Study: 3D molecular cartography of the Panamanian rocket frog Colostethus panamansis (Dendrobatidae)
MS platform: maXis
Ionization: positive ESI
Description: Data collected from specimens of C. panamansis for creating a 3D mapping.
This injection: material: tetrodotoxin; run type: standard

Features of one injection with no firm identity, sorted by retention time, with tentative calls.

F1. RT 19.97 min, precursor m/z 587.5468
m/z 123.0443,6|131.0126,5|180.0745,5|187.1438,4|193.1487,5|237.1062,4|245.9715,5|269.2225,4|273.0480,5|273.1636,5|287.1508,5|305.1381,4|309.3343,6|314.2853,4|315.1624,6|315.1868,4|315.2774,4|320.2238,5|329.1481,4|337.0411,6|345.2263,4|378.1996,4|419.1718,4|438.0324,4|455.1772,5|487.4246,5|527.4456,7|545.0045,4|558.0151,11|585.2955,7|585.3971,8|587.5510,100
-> Ion formula C36H72N2NaO2+; adduct and structure open. This ion alone may not settle the call.

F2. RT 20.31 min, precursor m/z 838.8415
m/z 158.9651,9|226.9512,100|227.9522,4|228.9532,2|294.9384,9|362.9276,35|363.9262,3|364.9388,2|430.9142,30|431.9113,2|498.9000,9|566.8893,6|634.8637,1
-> Reads as salt cluster ion (C12H8O20F6Na11+). Confidence 0.89.

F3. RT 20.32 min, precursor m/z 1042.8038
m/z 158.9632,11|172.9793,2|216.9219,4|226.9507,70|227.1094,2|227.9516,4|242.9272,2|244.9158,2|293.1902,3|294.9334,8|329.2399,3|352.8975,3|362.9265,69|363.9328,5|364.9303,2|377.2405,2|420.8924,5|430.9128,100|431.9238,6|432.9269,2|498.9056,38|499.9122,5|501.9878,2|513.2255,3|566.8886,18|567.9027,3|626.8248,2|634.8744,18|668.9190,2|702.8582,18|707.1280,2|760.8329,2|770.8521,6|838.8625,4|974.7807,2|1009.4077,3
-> Reads as salt cluster ion (C15H13O28F3Na15+). Confidence 0.95.

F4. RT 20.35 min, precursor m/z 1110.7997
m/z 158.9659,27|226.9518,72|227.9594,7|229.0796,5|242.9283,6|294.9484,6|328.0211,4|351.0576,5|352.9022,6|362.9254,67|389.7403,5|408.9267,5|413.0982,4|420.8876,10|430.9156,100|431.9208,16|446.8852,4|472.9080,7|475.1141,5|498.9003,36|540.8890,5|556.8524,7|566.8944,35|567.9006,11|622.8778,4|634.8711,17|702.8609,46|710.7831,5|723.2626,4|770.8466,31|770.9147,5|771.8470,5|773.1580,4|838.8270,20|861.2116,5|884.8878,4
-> Reads as salt cluster ion (C16H12O28F6Na15+). A better scan would help confirm this. Confidence 0.84.

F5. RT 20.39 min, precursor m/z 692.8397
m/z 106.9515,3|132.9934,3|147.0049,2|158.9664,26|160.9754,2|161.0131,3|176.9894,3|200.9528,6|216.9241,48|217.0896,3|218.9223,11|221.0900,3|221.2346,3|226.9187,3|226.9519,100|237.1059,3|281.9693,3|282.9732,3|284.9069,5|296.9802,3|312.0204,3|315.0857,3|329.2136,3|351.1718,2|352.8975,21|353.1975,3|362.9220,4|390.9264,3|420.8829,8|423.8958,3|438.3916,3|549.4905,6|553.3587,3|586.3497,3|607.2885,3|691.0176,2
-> Reads as inorganic or metal-containing ion. Confidence 0.80.

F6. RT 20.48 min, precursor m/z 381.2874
m/z 110.0632,6|112.0719,11|126.0914,28 "C7H12NO+"|127.0967,13|141.0881,6|164.1107,7|170.0579,6|178.0882,8 "C10H12NO2+"|178.1171,6 "C6H16N3O3+"|180.1022,8 "C10H14NO2+"|182.1184,6 "C10H16NO2+"|190.1181,6 "C7H16N3O3+"|194.0927,7 "C9H12N3O2+"|206.1172,23 "C12H16NO2+"|208.1333,5 "C12H18NO2+"|222.1171,8|225.1573,16 "C12H21N2O2+"|234.1114,21|235.1245,9|236.1252,9|240.1039,5|251.0903,5|265.1540,12 "C14H21N2O3+"|284.1706,6|289.1016,7|291.1727,76|292.1725,18|293.1867,10 "C16H25N2O3+ (C4H12N2 lost)"|308.1940,13 "C16H26N3O3+ (C4H11N lost)"|320.2003,12|336.2302,71 "C18H30N3O3+ (C2H7N lost)"|337.2418,15|338.1823,5|349.7805,7|379.1410,6|381.2876,100 "C20H37N4O3+ precursor"
-> Ion C20H37N4O3+, likely [M+H]+ of C20H36N4O3; structure open. A better scan would help confirm this. Confidence 0.79.
